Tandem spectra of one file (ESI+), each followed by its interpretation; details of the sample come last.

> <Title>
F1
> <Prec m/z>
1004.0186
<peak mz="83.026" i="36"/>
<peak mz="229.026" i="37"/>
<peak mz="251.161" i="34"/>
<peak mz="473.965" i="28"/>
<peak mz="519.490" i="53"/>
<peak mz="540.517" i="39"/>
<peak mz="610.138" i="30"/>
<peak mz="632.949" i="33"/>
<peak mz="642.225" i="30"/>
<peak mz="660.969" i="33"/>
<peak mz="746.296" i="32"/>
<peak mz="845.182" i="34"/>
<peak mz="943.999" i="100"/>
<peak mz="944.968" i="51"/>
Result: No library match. No confident formula. Losses from the precursor: C2H4O2 to 943.999. Retention time: 3.8 min.

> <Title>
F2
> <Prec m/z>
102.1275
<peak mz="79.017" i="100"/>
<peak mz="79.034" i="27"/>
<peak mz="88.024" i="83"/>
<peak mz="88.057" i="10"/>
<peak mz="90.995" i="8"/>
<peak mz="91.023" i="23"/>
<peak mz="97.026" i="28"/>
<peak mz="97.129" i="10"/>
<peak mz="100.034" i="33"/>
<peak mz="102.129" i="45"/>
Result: Best ion formula, uncertain: C6H16N+. Some main peaks are unassigned, so the spectrum may be mixed. Retention time: 3.9 min.

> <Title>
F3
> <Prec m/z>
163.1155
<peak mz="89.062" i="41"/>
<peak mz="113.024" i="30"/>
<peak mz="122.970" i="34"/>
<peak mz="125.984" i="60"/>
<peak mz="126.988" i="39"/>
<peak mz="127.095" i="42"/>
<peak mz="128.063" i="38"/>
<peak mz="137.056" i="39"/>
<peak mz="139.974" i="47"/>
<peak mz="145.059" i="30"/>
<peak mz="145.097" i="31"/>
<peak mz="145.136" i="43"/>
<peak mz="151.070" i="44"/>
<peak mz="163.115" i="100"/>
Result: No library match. No confident formula. Losses from the precursor: 2 H2O to 127.095. Retention time: 4.2 min.

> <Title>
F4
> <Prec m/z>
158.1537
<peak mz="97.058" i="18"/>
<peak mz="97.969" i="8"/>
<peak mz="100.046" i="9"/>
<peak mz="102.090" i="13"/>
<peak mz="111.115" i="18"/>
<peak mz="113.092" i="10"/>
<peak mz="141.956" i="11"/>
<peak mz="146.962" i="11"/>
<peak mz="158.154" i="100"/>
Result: Best ion formula, uncertain: C9H20NO+. A better scan would help confirm this. Retention time: 4.6 min.

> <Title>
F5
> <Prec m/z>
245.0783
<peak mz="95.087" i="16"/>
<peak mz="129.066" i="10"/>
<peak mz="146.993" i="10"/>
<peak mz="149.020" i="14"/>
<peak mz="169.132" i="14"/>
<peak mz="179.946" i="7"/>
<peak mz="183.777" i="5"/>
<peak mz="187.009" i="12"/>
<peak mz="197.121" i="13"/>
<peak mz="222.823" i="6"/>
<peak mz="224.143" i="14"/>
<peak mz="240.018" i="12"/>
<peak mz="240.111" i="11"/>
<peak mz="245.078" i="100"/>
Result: Best ion formula, uncertain: C12H14NaO4+. This ion alone may not settle the call. Retention time: 4.9 min.

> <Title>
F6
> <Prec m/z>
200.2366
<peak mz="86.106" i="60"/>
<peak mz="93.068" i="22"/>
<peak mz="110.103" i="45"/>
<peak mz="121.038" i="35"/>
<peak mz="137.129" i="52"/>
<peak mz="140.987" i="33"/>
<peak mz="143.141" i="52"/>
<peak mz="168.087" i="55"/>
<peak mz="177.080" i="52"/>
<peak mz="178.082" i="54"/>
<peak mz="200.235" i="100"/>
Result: Best ion formula, uncertain: C13H30N+. Some main peaks are unassigned, so the spectrum may be mixed. Retention time: 5.8 min.

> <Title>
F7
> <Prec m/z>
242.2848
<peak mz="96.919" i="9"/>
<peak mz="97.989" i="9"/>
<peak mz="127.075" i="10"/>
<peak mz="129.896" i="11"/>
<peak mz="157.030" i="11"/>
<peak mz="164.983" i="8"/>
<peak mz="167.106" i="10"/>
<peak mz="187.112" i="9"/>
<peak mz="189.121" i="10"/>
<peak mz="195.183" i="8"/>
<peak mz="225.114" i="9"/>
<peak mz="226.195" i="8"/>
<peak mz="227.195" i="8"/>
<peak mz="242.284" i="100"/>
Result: Best ion formula, uncertain: C16H36N+. A better scan would help confirm this. Retention time: 6.1 min.

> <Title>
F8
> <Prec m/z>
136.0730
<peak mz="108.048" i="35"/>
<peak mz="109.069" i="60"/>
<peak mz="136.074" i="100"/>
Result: Best ion formula, uncertain: C6H11NNaO+. This ion alone may not settle the call. Retention time: 6.7 min.

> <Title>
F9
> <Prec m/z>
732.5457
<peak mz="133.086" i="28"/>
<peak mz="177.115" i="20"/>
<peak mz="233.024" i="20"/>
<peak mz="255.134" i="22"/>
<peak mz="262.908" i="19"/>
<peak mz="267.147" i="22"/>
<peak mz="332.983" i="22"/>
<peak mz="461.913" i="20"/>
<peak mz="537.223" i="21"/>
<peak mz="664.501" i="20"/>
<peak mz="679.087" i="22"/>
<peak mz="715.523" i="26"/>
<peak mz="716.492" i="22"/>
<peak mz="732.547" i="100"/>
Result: Best ion formula, uncertain: C36H78NO13+. Some main peaks are unassigned, so the spectrum may be mixed. Retention time: 6.8 min.

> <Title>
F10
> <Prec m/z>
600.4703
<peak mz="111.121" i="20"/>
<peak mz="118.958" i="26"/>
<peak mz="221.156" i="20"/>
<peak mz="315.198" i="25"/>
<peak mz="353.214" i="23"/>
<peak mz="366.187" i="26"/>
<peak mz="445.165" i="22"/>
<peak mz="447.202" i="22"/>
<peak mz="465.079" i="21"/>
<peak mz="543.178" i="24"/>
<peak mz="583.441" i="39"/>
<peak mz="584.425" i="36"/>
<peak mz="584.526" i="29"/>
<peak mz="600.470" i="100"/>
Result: Best ion formula, uncertain: C30H66NO10+. A better scan would help confirm this. Some main peaks are unassigned, so the spectrum may be mixed. Retention time: 6.8 min.

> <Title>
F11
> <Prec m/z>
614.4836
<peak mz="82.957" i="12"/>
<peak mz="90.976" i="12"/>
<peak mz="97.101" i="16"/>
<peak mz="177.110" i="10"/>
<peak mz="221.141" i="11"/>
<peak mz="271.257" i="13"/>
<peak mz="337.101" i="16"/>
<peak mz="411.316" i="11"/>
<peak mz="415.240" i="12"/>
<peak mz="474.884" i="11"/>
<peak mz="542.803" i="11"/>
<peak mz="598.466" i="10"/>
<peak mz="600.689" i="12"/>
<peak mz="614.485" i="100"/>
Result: Best ion formula, uncertain: C31H68NO10+. Retention time: 7.2 min.

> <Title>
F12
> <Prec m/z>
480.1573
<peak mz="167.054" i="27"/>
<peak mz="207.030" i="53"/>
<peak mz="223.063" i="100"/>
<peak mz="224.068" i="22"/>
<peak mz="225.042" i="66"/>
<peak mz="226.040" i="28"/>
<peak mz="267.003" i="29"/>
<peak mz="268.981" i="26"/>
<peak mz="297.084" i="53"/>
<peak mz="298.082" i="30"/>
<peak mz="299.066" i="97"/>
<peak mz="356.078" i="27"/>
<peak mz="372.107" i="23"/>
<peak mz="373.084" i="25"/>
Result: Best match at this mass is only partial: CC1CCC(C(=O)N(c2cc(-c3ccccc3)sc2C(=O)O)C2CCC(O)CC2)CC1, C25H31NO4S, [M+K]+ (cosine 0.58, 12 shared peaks). No confident formula. Retention time: 7.2 min.

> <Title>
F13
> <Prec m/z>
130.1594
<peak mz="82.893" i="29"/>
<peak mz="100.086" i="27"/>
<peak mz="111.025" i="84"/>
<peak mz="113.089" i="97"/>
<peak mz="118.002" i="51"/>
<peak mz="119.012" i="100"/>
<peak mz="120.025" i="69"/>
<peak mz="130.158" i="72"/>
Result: Best ion formula, uncertain: C8H20N+. A better scan would help confirm this. Some main peaks are unassigned, so the spectrum may be mixed. Retention time: 7.7 min.

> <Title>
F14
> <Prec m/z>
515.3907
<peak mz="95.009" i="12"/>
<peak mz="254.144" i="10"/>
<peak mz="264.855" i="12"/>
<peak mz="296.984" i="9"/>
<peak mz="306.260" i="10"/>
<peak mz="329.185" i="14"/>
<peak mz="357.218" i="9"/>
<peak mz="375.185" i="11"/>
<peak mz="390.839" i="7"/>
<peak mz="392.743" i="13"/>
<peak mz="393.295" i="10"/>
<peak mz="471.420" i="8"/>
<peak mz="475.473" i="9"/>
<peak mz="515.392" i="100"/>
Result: Best ion formula, uncertain: C27H56NaO7+. This ion alone may not settle the call. Retention time: 7.9 min.

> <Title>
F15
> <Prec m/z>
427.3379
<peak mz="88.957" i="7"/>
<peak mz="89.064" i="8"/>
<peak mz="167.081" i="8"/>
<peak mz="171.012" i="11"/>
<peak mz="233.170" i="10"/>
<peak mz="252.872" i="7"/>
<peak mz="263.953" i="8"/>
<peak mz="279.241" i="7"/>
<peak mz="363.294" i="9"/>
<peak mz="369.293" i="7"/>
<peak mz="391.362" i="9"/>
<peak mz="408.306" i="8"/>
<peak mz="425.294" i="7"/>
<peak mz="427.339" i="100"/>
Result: Best ion formula, uncertain: C23H48NaO5+. This ion alone may not settle the call. Retention time: 7.9 min.

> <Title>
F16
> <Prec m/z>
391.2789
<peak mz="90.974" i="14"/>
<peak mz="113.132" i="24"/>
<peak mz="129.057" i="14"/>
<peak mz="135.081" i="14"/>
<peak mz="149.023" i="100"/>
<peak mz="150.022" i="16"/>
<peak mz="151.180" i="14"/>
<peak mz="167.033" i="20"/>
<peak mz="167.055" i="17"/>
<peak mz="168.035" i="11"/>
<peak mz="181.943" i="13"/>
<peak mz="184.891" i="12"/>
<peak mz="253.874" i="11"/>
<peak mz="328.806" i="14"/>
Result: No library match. No confident formula. Retention time: 8.6 min.

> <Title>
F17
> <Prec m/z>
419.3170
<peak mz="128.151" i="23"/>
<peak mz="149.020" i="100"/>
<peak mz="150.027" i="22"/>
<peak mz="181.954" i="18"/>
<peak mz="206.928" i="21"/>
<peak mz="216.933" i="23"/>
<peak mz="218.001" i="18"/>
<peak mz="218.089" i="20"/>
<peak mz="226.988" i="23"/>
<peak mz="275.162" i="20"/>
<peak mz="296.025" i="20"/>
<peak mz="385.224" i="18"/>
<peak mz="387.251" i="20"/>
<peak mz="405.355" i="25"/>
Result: Best ion formula, uncertain: C26H43O4+. A better scan would help confirm this. Some main peaks are unassigned, so the spectrum may be mixed. Retention time: 9.0 min.

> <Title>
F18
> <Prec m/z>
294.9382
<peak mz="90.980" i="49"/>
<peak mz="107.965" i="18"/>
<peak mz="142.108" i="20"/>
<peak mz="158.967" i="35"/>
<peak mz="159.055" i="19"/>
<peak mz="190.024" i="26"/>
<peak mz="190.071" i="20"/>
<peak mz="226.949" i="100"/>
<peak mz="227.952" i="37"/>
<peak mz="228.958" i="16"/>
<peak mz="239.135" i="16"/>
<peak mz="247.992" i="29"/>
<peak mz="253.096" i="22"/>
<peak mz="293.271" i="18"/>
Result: Likely inorganic or metal-containing ion. A better scan would help confirm this. Confidence 0.78. Retention time: 9.4 min.

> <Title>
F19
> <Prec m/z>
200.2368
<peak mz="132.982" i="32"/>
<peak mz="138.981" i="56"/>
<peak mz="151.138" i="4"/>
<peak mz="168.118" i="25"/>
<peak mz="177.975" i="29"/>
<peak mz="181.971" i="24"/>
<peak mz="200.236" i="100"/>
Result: Best ion formula, uncertain: C13H30N+. Some main peaks are unassigned, so the spectrum may be mixed. Retention time: 9.6 min.

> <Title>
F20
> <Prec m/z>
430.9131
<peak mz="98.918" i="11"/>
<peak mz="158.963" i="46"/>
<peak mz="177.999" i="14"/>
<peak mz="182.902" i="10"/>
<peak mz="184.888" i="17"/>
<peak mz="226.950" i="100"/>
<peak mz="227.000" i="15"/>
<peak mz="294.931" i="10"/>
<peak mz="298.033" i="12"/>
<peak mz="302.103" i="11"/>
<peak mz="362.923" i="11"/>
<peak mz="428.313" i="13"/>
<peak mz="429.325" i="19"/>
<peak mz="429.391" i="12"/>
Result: Likely inorganic or metal-containing ion. A better scan would help confirm this. Confidence 0.53. Retention time: 9.7 min.

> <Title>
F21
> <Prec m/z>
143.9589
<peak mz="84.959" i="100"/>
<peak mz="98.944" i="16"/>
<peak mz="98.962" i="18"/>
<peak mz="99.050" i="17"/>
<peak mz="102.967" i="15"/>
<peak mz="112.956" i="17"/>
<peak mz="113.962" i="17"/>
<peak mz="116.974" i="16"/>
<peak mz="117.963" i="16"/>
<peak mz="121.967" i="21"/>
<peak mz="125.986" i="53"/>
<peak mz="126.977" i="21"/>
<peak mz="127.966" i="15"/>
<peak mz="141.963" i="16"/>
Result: Likely inorganic or metal-containing ion. A better scan would help confirm this. Confidence 0.77. Retention time: 10.0 min.

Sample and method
Instrument: maXis
Study design: Forensic study of skin chemistry from swabs of volunteers' hands (fingers and palm) and of their personal objects such as phones, keys and wallets. Samples come from many healthy volunteers, analysed by LC-MS/MS.
Run type: blank
Method: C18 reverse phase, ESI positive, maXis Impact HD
Study: Forensic study, swabs of hands and objects, 80 volunteers.
Accession: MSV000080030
